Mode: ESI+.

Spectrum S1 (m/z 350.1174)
strong (>30%): 106.0649 [C7H8N+] 114.0374 [C5H8NS+] 160.0436 [C6H10NO2S+]
medium (5-30%): 80.9481 87.0280 107.0757 107.9021 115.0401 118.0698 [C5H12NS+] 123.0429 142.0372 145.0565 162.0425 189.0708 213.0655 [C12H9N2O2+] 233.0987 [C14H17OS+] 243.0882 258.0613 259.0789 [C15H15O2S+ loss of CH5N3O2] 264.0252 273.1137 306.1223
Result: [M+H]+ of C16H19N3O4S; a weak lead is Ampicillin, CC1(C)SC2C(NC(=O)C(N)c3ccccc3)C(=O)N2C1C(=O)O or something close to it. Retention 4.1 min.
Possible structures for C16H19N3O4S [M+H]+ (probability): Ampicillin, CC1(C)SC2C(NC(=O)C(N)c3ccccc3)C(=O)N2C1C(=O)O 58%; Penicillin T, CC1(C)SC2C(NC(=O)Cc3ccc(N)cc3)C(=O)N2C1C(=O)O 6%; something else 36%

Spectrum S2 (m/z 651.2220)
strong (>30%): 337.1036
medium (5-30%): 127.0372 [C4H8NaO3+] 159.0915 195.0784 [C12H12NaO+] 211.1005 216.8636 265.1148 272.8477 317.2202 338.1064 338.2076 384.9085 390.9889 413.0513 416.0179 418.2021 453.2873 457.1676 [C28H25O6+] 509.2295 556.1522 616.9945 618.2690
Result: Best ion formula, uncertain: C36H36NaO10+. This ion alone may not settle the call. Retention 4.6 min.

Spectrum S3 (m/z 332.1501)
strong (>30%): 105.0342 [C7H5O+] 149.0592 [C9H9O2+]
medium (5-30%): 49.0048 77.0386 [C6H5+] 93.0595 105.0755 106.0353 123.1025 141.0032 143.0024 147.0624 150.0643 151.0741 [C9H11O2+] 170.1098 176.0671 180.1124 185.1384 202.1093 213.0545 [C13H9O3+] 219.0794 [C16H11O+] 245.1038 328.1895
Result: Best ion formula, uncertain: C18H22NO5+. Retention 4.6 min.
Possible structures for C18H18O5 [M+NH4]+ (probability): Diethylene glycol dibenzoate, O=C(OCCOCCOC(=O)c1ccccc1)c1ccccc1 30%; something else 70%

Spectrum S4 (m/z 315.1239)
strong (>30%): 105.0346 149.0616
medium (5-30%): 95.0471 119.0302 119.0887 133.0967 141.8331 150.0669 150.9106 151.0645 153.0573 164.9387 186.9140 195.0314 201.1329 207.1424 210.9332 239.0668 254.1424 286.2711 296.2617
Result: Best ion formula, uncertain: C18H19O5+. Much of the strong signal is not assigned to this ion. Retention 4.9 min.

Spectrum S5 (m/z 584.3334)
strong (>30%): 184.0732 [C5H15NO4P+]
medium (5-30%): 79.0580 105.1120 143.0071 164.9205 177.0098 185.0748 186.0779 211.1378 221.1140 223.0959 [C12H15O4+] 234.9230 235.0022 236.1494 [C10H22NO5+] 297.1663 307.1541 [C17H23O5+] 383.2602 415.2313 445.1133 454.9893 461.1284 548.3086
Result: Best ion formula, uncertain: C30H51NO8P+. Likely class: Glycerophospholipids. Retention 5.4 min.

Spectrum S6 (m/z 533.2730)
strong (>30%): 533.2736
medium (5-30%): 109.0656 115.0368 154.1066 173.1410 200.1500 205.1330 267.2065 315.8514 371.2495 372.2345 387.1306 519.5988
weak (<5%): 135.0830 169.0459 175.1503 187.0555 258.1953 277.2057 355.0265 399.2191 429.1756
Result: Best ion formula, uncertain: C27H42NaO9+. A better scan would help confirm this. Retention 5.7 min.

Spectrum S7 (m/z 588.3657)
strong (>30%): 184.0741 [C5H15NO4P+] 570.3591 [C30H53NO7P+ loss of H2O]
medium (5-30%): 86.1014 93.0690 [C7H9+] 98.9960 104.1078 [C5H14NO+] 104.1301 159.0012 173.0198 [C3H10O6P+] 177.1210 185.0778 215.1847 221.1111 235.1364 286.2639 313.2525 [C22H33O+] 321.1407 387.2845 400.2244 [C20H35NO5P+] 408.6512 533.2695 571.3589
Result: Likely the lipid PC 22:3 (C30H54NO8P, [M+H]+). Retention 5.8 min.

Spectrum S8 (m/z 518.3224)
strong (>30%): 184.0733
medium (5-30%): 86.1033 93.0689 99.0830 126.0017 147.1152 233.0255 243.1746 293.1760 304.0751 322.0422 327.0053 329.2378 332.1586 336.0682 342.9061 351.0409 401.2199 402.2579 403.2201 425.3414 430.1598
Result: Best ion formula, uncertain: C26H49NO7P+. A better scan would help confirm this. Retention 5.8 min.

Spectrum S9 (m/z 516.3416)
strong (>30%): 457.2677 [C22H43NaO6P+ loss of C3H9N]
medium (5-30%): 86.0986 104.1085 107.0654 124.0948 124.9977 142.9526 164.9934 179.1428 [C12H19O+] 187.0135 [C5H9NaO4P+] 195.0202 220.0426 338.2041 363.2388 393.1421 413.2010 457.1466 458.2725 459.2789 476.3507 499.2535 516.3437 [C25H52NNaO6P+ (precursor)]
Result: Likely the lipid LPC O-17:1 (C25H52NO6P, [M+Na]+). Retention 6.9 min.

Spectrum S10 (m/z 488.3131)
strong (>30%): 140.0698 [C7H10NO2+] 176.9929 445.2706 [C23H42O6P+ loss of C2H5N]
medium (5-30%): 120.9674 [C2H2O4P+] 146.0005 [C4H5NO3P+] 177.9945 192.9581 195.0040 [C5H8O6P+] 234.1535 234.9064 290.9401 308.9414 312.3287 [C20H42NO+] 313.2727 [C19H37O3+] 346.9647 365.3050 [C23H41O3+] 427.2625 [C23H40O5P+ loss of C2H7NO] 446.2716 447.2773 462.2393 479.2456 488.3080 [C25H47NO6P+ (precursor)]
Result: A weak lead: LPE 20:2, C25H48NO7P, [M+H-H2O]+. Retention 7.0 min.

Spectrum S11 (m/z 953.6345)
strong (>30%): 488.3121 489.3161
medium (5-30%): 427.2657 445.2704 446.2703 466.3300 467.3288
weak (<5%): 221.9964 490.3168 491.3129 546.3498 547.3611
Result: Best ion formula, uncertain: C46H96N2NaO12P2+. Retention 7.0 min.

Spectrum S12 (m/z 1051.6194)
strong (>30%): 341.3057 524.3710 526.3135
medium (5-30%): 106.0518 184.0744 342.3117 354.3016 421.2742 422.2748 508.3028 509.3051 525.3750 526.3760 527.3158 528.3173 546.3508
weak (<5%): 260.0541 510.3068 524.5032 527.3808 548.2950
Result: Best ion formula, uncertain: C48H97N2O18P2+. Much of the strong signal is not assigned to this ion. Retention 7.1 min.

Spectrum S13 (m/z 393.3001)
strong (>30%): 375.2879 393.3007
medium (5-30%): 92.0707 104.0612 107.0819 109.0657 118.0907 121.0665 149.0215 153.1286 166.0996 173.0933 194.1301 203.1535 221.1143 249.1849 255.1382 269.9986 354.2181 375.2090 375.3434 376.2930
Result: Best ion formula, uncertain: C24H41O4+. Retention 7.1 min.

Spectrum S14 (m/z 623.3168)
strong (>30%): 265.0090 283.0192 341.3033 [C21H41O3+] 342.3096 443.2531 [C21H41NaO6P+] 461.2617 [C21H43NaO7P+] 623.3154 [C27H53NaO12P+ (precursor)]
medium (5-30%): 176.9920 [C3H7NaO5P+] 191.1063 [C12H15O2+] 195.0072 203.0541 266.0152 270.8255 277.8414 284.0252 285.0344 343.3176 357.0539 [C9H19NaO11P+] 381.2987 444.2568 445.2693 462.2698
Result: A weak lead: LPI 18:0, C27H53O12P, [M+Na]+. Retention 7.2 min.

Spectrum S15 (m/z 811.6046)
strong (>30%): 399.2878 400.2890 417.2980
medium (5-30%): 137.9281 173.1359 181.0716 [C6H13O6+] 256.8240 265.1378 266.8365 352.7085 362.7315 363.2011 371.2385 397.2638 400.4358 405.2033 417.3617 418.3022 419.2977 421.2650 431.3146 434.2811
Result: Best ion formula, uncertain: C48H84NaO8+. Retention 7.5 min.

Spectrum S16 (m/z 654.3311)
strong (>30%): 581.2440 [C29H43O8P2+ loss of C4H11N]
medium (5-30%): 123.1179 [C9H15+] 147.1227 185.1330 [C14H17+] 211.0399 [C13H7O3+] 227.1313 295.1504 [C23H19+] 299.1527 [C12H29O4P2+] 313.0773 336.7687 337.0306 337.1044 338.1037 [C19H16NO5+] 345.2104 351.2316 393.0852 [C15H23O8P2+] 393.2088 525.1830 [C25H35O8P2+] 526.1829 582.2477 637.3036 [C33H51O8P2+ loss of NH3] 638.3015 [C32H50NO8P2+ loss of CH4]
Result: Best ion formula, uncertain: C33H54NO8P2+. This spectrum alone may not be enough to confirm it. Retention 8.0 min.

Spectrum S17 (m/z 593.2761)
strong (>30%): 533.2521 [C33H33N4O3+ loss of C2H4O2] 590.2475 591.2559 593.2750 [C35H37N4O5+ (precursor)]
medium (5-30%): 139.1072 143.8548 211.0486 [C12H7N2O2+] 221.0847 224.0116 248.1444 [C18H18N+] 254.1771 265.1020 [C21H13+] 279.1586 348.3615 372.2616 399.8590 415.1873 [C27H27O4+] 422.2241 [C28H28N3O+] 448.2227 [C26H30N3O4+] 519.2502 566.2674 [C34H36N3O5+ loss of HCN] 590.3782
Result: Best ion formula, uncertain: C35H37N4O5+. A better scan would help confirm this. Retention 8.1 min.

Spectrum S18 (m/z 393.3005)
strong (>30%): 291.2330 [C19H31O2+]
medium (5-30%): 82.9474 109.0651 [C7H9O+] 123.0840 151.0772 193.1233 [C12H17O2+] 221.1540 [C14H21O2+] 292.2353 293.2418
weak (<5%): 95.0898 110.0737 112.0862 128.0633 138.0590 145.9702 157.0997 157.9355 167.1519 179.0844 194.1298 227.1676 356.3130
Result: Best ion formula, uncertain: C24H41O4+. Retention 8.2 min.

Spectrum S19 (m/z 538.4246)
strong (>30%): 104.1082 [C5H14NO+] 184.0739 [C5H15NO4P+] 538.4276 [C28H61NO6P+ (precursor)]
medium (5-30%): 86.0976 [C5H12N+] 89.9019 98.9647 101.9070 102.0556 [C4H8NO2+] 104.0006 105.1226 125.0031 134.9841 [C3H4O4P+] 154.0500 [C7H8NO3+] 166.0668 167.1110 168.0709 181.0238 185.0828 255.0500 355.3183 [C22H43O3+] 462.2236 535.2810
Result: Best ion formula, uncertain: C28H61NO6P+. Retention 8.4 min.

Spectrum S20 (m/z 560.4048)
strong (>30%): 501.3330 [C25H51NaO6P+ loss of C3H9N]
medium (5-30%): 101.0680 104.1094 146.9816 [C2H5NaO4P+] 148.9394 168.0399 195.0095 229.1466 231.1732 235.2043 249.0194 260.2155 346.3173 353.2545 417.1795 444.0504 501.4112 502.3370 502.4066 503.3294 514.2719 560.4114 [C28H60NNaO6P+ (precursor)]
Result: A weak lead: LPC O-20:0, C28H60NO6P, [M+Na]+. Retention 8.4 min.

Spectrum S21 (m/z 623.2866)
strong (>30%): 545.2618 [C32H37N2O6+ loss of C4H2N2] 623.2896 [C36H39N4O6+ (precursor)]
medium (5-30%): 151.1478 [C11H19+] 183.0674 [C10H7N4+] 218.1511 242.8470 262.9642 264.2003 433.2921 [C33H37+] 479.3106 500.2141 [C29H30N3O5+] 504.3618 510.2897 531.2339 535.2678 541.2210 [C34H29N4O3+ loss of C2H10O3] 546.2529 562.3397 564.2592 565.4078 573.2609 605.2772 [C36H37N4O5+ loss of H2O]
Result: Best ion formula, uncertain: C36H39N4O6+. A better scan would help confirm this. Retention 8.5 min.
Possible structures for C36H38N4O6 [M+H]+ (probability): C=CC1=C(C)c2cc3nc(c(CC(=O)OC)c4[nH]c(cc5[nH]c(cc1n2)c(C)c5CC)c(C)c4C(=O)O)C(C=CC(=O)OC)C3C 14%; COC(=O)CCC1=C(C)C2=NC1=CC1=NC(=CC3=NC(=Cc4[nH]c(c(=C(C)O)c4C)=C2)C(C(C)=O)=C3C)C(C)=C1CCC(=O)OC 5%; C=Cc1c(C)c2cc3nc(c(CC(=O)OC)c4nc(cc5[nH]c(cc1[nH]2)c(C)c5CC)C(C)=C4C(=O)OC)C(CCC(=O)O)=C3C 5%; C=Cc1c(C)c2cc3nc(c(CC(=O)OC)c4nc(cc5[nH]c(cc1[nH]2)c(C)c5CC)C(C)=C4C(=O)O)C(=CCC(=O)OC)C3C 5%; something else 71%

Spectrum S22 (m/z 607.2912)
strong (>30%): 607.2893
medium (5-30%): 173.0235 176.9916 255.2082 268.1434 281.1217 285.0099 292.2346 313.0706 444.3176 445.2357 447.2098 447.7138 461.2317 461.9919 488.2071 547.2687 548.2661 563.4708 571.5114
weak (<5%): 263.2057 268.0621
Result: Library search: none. No formula scored well. Mass differences fit C2H4O2 to 547.2687, C6H10O4 to 461.2317, C6H10O5 to 445.2357. Retention 8.8 min.

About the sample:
Source: Porites
MS platform: maXis
Study design: Coral (Porites) samples were collected to allow 3D visualization of the coral metabolome.
Material: coral tissue
Title: 3D Coral Metabolomics
